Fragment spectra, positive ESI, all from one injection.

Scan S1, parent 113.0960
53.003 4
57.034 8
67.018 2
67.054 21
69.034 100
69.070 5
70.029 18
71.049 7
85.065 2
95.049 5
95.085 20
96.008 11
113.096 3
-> C7H13O+; most likely C7H12O as [M+H]+. No structure assigned. Retention time: 9 s.
Assigned peaks: 57.034 C3H5O+; 67.054 C5H7+; 69.034 C4H5O+; 69.070 C5H9+; 71.049 C4H7O+; 95.085 C7H11+; 113.096 C7H13O+ precursor
Candidates for C7H12O [M+H]+, with the chance of each: 4-Heptenal, CCC=CCCC=O 0.26; 2-methylcyclohexanone, CC1CCCCC1=O 0.07; 1-Hepten-3-one, C=CC(=O)CCCC 0.05; 1,6-Heptadien-4-ol, C=CCC(O)CC=C 0.03; not listed 0.59

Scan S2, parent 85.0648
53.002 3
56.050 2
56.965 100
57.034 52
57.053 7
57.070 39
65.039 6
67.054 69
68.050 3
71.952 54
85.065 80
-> C5H9O+; most likely C5H8O as [M+H]+. No structure assigned. Retention time: 13 s.
Assigned peaks: 57.034 C3H5O+; 57.070 C4H9+; 67.054 C5H7+; 85.065 C5H9O+ precursor
Candidates for C5H8O [M+H]+, with the chance of each: Ethyl vinyl ketone, C=CC(=O)CC 0.19; 4-pentenal, C=CCCC=O 0.04; pent-3-en-2-one, CC=CC(C)=O 0.04; not listed 0.73

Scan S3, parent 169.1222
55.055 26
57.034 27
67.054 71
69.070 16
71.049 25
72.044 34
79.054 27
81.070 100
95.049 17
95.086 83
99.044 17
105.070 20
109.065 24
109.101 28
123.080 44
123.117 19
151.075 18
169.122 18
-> Neutral losses: CH2O2 to 123.117, C2H6O to 123.080, C2H4O2 to 109.101. Small ions: 123.117 C9H15+, 123.080 C8H11O+, 109.101 C8H13+, 109.065 C7H9O+, 99.044 C5H7O2+, 95.086 C7H11+, 95.049 C6H7O+, 81.070 C6H9+, 79.054 C6H7+, 71.049 C4H7O+, 69.070 C5H9+, 67.054 C5H7+, 57.034 C3H5O+, 55.055 C4H7+. Formula: undetermined. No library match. Retention time: 14 s.

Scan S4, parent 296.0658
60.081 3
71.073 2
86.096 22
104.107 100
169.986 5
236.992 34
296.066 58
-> Likely Glycero-3-phosphocholine, C[N+](C)(C)CCOP(=O)([O-])OCC(O)CO (C8H20NO6P, [M+K]+). Retention time: 15 s.
Assigned peaks: 86.096 C5H12N+; 104.107 C5H14NO+ choline; 236.992 C5H11KO6P+; 296.066 C8H20KNO6P+ precursor
Candidates for C8H20NO6P [M+K]+, with the chance of each: Glycero-3-phosphocholine, C[N+](C)(C)CCOP(=O)([O-])OCC(O)CO 0.78; not listed 0.22

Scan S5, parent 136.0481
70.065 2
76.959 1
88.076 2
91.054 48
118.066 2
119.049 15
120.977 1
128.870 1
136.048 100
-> The ion is C4H7N3NaO+. This ion alone may not settle the call. Retention time: 16 s.

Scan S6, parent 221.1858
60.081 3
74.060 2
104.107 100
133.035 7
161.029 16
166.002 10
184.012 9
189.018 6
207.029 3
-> Small ions: 104.107 C5H14NO+. Often a marker: 104.107 (choline); isomers are possible. Ranked ion formulas (unconfirmed): C10H25N2O3+ 0.17. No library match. Retention time: 19 s.

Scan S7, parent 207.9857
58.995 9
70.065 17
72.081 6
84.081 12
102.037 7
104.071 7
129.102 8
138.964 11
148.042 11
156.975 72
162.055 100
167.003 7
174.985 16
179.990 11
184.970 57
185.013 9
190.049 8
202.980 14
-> Neutral losses: CO to 179.990. Formula: undetermined. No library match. Retention time: 30 s.

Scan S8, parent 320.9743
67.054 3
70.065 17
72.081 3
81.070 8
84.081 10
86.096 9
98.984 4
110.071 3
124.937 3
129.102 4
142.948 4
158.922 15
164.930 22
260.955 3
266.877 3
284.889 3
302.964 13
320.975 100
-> Neutral losses: H2O to 302.964, C6H10O5 to 158.922. Small ions: 110.071 C5H8N3+, 86.096 C5H12N+, 84.081 C5H10N+, 81.070 C6H9+, 72.081 C4H10N+, 70.065 C4H8N+, 67.054 C5H7+. Often a marker: 86.096 (leucine or isoleucine immonium), 84.081 (lysine or pipecolate immonium), 70.065 (proline immonium); isomers are possible. Formula: undetermined. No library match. Retention time: 31 s.

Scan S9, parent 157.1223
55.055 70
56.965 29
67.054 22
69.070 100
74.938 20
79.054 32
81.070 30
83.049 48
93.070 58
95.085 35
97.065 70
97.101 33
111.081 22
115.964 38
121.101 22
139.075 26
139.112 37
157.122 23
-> Neutral losses: H2O to 139.112, 2 H2O to 121.101, C2H6O to 111.081, C2H4O2 to 97.101. Small ions: 139.112 C9H15O+, 111.081 C7H11O+, 97.101 C7H13+, 97.065 C6H9O+, 95.085 C7H11+, 83.049 C5H7O+, 81.070 C6H9+, 69.070 C5H9+, 67.054 C5H7+, 55.055 C4H7+. Formula: undetermined. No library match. Retention time: 48 s.

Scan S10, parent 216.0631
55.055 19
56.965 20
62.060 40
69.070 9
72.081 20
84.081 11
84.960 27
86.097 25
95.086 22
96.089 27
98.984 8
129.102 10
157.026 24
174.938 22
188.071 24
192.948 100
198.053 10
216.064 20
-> The ion is C10H11NNaO3+. This ion alone may not settle the call. Much of the strong signal is not assigned to this ion. Retention time: 67 s.

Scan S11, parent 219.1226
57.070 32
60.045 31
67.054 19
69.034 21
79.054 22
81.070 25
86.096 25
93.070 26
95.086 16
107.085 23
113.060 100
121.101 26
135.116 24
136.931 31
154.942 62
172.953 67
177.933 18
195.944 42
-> Neutral losses: C6H10O5 to 57.070. Small ions: 113.060 C6H9O2+, 95.086 C7H11+, 86.096 C5H12N+, 81.070 C6H9+, 69.034 C4H5O+, 67.054 C5H7+, 60.045 C2H6NO+, 57.070 C4H9+. Often a marker: 86.096 (leucine or isoleucine immonium); isomers are possible. Formula: undetermined. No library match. Retention time: 72 s.

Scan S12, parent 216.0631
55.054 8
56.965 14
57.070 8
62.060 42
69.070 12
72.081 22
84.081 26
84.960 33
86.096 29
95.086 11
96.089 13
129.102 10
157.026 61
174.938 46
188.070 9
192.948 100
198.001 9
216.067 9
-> The ion is C10H11NNaO3+. This ion alone may not settle the call. Much of the strong signal is not assigned to this ion. Retention time: 96 s.

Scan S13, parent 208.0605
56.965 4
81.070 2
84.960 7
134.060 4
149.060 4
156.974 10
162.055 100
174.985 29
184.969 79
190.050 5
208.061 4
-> C10H10NO4+; most likely C10H9NO4 as [M+H]+. No structure assigned. Much of the strong signal is not assigned to this ion. Retention time: 108 s.

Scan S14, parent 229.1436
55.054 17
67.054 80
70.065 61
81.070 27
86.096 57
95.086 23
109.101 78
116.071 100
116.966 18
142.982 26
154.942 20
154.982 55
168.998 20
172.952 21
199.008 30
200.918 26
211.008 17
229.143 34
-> Small ions: 109.101 C8H13+, 95.086 C7H11+, 86.096 C5H12N+, 81.070 C6H9+, 70.065 C4H8N+, 67.054 C5H7+, 55.054 C4H7+. Often a marker: 86.096 (leucine or isoleucine immonium), 70.065 (proline immonium); isomers are possible. Formula: undetermined. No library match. Retention time: 115 s.

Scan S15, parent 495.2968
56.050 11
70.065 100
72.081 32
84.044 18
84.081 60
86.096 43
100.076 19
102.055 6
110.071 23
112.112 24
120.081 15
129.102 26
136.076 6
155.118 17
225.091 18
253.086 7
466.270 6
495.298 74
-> C28H39N4O4+; most likely C28H38N4O4 as [M+H]+. No structure assigned. Retention time: 134 s.
Assigned peaks: 56.050 C3H6N+; 70.065 C4H8N+; 72.081 C4H10N+; 84.044 C4H6NO+; 84.081 C5H10N+; 86.096 C5H12N+; 100.076 C5H10NO+; 102.055 C4H8NO2+; 110.071 C5H8N3+; 112.112 C7H14N+; 120.081 C8H10N+; 129.102 C6H13N2O+; 136.076 C8H10NO+; 155.118 C8H15N2O+; 225.091 C15H13O2+; 253.086 C16H13O3+; 466.270 C27H36N3O4+; 495.298 C28H39N4O4+ precursor
Candidates for C28H38N4O4 [M+H]+, with the chance of each: O=C1CC2NCCCNCCCCN(CCCN1)C(=O)CCc1ccc(O)c(c1)Oc1ccc2cc1 (in silico) 0.17; not listed 0.83

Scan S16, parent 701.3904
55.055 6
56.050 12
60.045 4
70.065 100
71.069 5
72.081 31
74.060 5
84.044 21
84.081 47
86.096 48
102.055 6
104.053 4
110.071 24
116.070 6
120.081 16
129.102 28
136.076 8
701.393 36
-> Small ions: 136.076 C8H10NO+, 129.102 C6H13N2O+, 120.081 C8H10N+, 116.070 C5H10NO2+, 110.071 C5H8N3+, 102.055 C4H8NO2+, 86.096 C5H12N+, 84.081 C5H10N+, 84.044 C4H6NO+, 72.081 C4H10N+, 70.065 C4H8N+, 56.050 C3H6N+, 55.055 C4H7+. Often a marker: 120.081 (phenylalanine immonium), 110.071 (histidine immonium), 86.096 (leucine or isoleucine immonium); isomers are possible. Ranked ion formulas (unconfirmed): C40H53N4O7+ 0.10. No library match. Retention time: 141 s.

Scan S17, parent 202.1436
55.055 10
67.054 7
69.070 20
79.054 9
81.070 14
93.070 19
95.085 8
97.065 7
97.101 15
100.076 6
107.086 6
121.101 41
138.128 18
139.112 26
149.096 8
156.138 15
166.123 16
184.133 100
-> Tentatively 10-amino-10-oxodecanoic acid, NC(=O)CCCCCCCCC(=O)O (C10H19NO3, [M+H]+). Class: Fatty Acyls. Retention time: 142 s.
Assigned peaks: 55.055 C4H7+; 67.054 C5H7+; 69.070 C5H9+; 79.054 C6H7+; 81.070 C6H9+; 93.070 C7H9+; 95.085 C7H11+; 97.065 C6H9O+; 97.101 C7H13+; 100.076 C5H10NO+; 107.086 C8H11+; 121.101 C9H13+; 138.128 C9H16N+; 139.112 C9H15O+; 149.096 C10H13O+; 156.138 C9H18NO+; 166.123 C10H16NO+; 184.133 C10H18NO2+
Candidates for C10H19NO3 [M+H]+, with the chance of each: 10-amino-10-oxodecanoic acid, NC(=O)CCCCCCCCC(=O)O 0.60; 8-amino-3,6-dimethyl-8-oxooctanoic acid, CC(CCC(C)CC(=O)O)CC(N)=O 0.08; not listed 0.32

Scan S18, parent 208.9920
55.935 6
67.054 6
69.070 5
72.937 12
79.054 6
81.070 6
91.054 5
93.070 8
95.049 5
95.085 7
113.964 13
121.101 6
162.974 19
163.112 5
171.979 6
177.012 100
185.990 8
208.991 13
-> Formula: undetermined. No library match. Retention time: 146 s.

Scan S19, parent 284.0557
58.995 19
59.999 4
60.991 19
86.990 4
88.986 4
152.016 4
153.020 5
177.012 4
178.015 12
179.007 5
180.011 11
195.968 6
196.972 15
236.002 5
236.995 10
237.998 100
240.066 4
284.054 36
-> Ion formula probably C10H15NNaO5S+. This ion alone may not settle the call. Retention time: 147 s.

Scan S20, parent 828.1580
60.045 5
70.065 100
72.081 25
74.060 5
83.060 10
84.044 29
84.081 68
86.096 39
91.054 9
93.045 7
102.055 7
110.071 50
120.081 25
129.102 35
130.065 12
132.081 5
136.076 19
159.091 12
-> Small ions: 159.091 C10H11N2+, 136.076 C8H10NO+, 132.081 C9H10N+, 130.065 C9H8N+, 129.102 C6H13N2O+, 120.081 C8H10N+, 110.071 C5H8N3+, 102.055 C4H8NO2+, 93.045 C5H5N2+, 91.054 C7H7+, 86.096 C5H12N+, 84.081 C5H10N+, 84.044 C4H6NO+, 83.060 C4H7N2+, 74.060 C3H8NO+, 72.081 C4H10N+, 70.065 C4H8N+, 60.045 C2H6NO+. Often a marker: 136.076 (tyrosine immonium), 120.081 (phenylalanine immonium), 110.071 (histidine immonium); isomers are possible. Formula: undetermined. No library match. Retention time: 148 s.

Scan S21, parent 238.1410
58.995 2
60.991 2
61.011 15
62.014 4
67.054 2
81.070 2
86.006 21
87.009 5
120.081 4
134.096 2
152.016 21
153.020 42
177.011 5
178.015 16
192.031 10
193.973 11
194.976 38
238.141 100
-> The ion is C11H21NNaO3+. This ion alone may not settle the call. Retention time: 149 s.

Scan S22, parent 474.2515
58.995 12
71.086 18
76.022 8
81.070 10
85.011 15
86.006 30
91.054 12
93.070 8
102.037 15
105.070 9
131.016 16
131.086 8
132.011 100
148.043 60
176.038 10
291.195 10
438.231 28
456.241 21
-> C23H40NO7S+; most likely C23H39NO7S as [M+H]+. No structure assigned. Class: Carboxylic acids and derivatives. Retention time: 149 s.
Assigned peaks: 58.995 C2H3S+; 71.086 C5H11+; 76.022 C2H6NS+; 81.070 C6H9+; 85.011 C4H5S+; 86.006 C3H4NS+; 91.054 C7H7+; 93.070 C7H9+; 102.037 C4H8NS+; 105.070 C8H9+; 131.016 C5H7O2S+; 131.086 C10H11+; 132.011 C4H6NO2S+; 148.043 C5H10NO2S+; 176.038 C6H10NO3S+; 291.195 C18H27O3+; 438.231 C23H36NO5S+; 456.241 C23H38NO6S+

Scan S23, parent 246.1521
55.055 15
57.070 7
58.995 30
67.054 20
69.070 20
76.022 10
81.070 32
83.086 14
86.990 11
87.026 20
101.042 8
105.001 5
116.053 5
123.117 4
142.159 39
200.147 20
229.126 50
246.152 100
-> Likely 2-octyl-1,3-thiazolidine-4-carboxylic acid, CCCCCCCCC1NC(C(=O)O)CS1 (C12H23NO2S, [M+H]+). Class: Carboxylic acids and derivatives. Retention time: 161 s.
Assigned peaks: 55.055 C4H7+; 57.070 C4H9+; 58.995 C2H3S+; 67.054 C5H7+; 69.070 C5H9+; 76.022 C2H6NS+; 81.070 C6H9+; 83.086 C6H11+; 86.990 C3H3OS+; 87.026 C4H7S+; 101.042 C5H9S+; 105.001 C3H5O2S+; 116.053 C5H10NS+; 123.117 C9H15+; 142.159 C9H20N+; 200.147 C11H22NS+; 229.126 C12H21O2S+; 246.152 C12H24NO2S+ precursor
Candidates for C12H23NO2S [M+H]+, with the chance of each: 2-octyl-1,3-thiazolidine-4-carboxylic acid, CCCCCCCCC1NC(C(=O)O)CS1 0.70; not listed 0.30

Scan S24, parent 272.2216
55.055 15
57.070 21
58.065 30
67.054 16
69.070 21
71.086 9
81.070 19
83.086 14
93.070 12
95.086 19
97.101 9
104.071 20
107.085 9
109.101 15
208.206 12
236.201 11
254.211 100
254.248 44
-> C15H30NO3+; most likely C15H29NO3 as [M+H]+. No structure assigned. Retention time: 164 s.
Assigned peaks: 55.055 C4H7+; 57.070 C4H9+; 58.065 C3H8N+; 67.054 C5H7+; 69.070 C5H9+; 71.086 C5H11+; 81.070 C6H9+; 83.086 C6H11+; 93.070 C7H9+; 95.086 C7H11+; 97.101 C7H13+; 104.071 C4H10NO2+; 107.085 C8H11+; 109.101 C8H13+; 208.206 C14H26N+; 236.201 C15H26NO+; 254.211 C15H28NO2+
Candidates for C15H29NO3 [M+H]+, with the chance of each: 15-amino-15-oxopentadecanoic acid, NC(=O)CCCCCCCCCCCCCC(=O)O (in silico) 0.11; N-Dodecanoyl-N-methylglycine, CCCCCCCCCCCC(=O)N(C)CC(=O)O 0.06; not listed 0.83

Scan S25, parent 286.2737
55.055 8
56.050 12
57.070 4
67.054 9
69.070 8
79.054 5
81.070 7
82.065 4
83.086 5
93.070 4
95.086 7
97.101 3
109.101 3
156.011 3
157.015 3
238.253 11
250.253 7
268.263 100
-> C17H36NO2+; most likely C17H35NO2 as [M+H]+. No structure assigned. Class: Organooxygen compounds. Retention time: 166 s.
Assigned peaks: 55.055 C4H7+; 56.050 C3H6N+; 57.070 C4H9+; 67.054 C5H7+; 69.070 C5H9+; 79.054 C6H7+; 81.070 C6H9+; 82.065 C5H8N+; 83.086 C6H11+; 95.086 C7H11+; 238.253 C16H32N+; 250.253 C17H32N+; 268.263 C17H34NO+

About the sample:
Organism or sample type: Mus musculus
Acquired on: Q Exactive
Preparation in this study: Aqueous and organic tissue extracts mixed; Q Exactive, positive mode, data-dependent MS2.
Run details: method: Q Exactive, positive mode, ddMS2; material: oesophagus tissue; extract: aqueous and organic extracts mixed
Title: Mice GIMap Oesophagus Positive
MassIVE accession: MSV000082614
